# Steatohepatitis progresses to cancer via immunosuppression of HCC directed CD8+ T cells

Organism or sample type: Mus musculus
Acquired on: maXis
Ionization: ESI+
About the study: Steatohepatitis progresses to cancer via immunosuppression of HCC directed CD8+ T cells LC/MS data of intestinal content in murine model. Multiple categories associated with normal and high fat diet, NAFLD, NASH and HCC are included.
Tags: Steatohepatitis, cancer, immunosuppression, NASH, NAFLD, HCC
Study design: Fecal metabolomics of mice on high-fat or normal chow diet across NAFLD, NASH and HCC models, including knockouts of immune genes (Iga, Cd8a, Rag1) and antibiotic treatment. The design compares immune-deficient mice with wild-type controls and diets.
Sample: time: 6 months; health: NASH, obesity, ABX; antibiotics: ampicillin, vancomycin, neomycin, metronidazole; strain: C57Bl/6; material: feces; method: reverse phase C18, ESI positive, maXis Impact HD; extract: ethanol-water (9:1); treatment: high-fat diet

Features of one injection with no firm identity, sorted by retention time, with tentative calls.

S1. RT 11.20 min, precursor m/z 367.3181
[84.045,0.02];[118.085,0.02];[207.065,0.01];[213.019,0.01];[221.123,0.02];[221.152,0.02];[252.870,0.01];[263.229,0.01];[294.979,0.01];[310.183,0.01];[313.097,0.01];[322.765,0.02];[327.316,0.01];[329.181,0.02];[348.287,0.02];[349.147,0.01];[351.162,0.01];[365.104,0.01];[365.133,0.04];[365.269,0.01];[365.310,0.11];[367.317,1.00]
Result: Ion formula probably C21H44NaO3+. A better scan would help confirm this.

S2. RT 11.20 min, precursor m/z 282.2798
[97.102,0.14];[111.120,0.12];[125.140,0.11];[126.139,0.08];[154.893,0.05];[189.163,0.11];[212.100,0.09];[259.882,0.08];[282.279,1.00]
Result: Ion formula probably C18H36NO+.

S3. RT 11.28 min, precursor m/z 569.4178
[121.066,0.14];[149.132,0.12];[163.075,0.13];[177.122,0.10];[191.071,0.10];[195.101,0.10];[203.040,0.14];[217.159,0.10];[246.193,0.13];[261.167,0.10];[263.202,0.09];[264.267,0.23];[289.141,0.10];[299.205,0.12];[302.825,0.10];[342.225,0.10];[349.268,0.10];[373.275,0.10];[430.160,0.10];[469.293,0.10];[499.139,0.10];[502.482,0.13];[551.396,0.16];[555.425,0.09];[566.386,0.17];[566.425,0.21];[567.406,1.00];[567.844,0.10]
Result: Ion formula probably C34H58NaO5+. This ion alone may not settle the call.
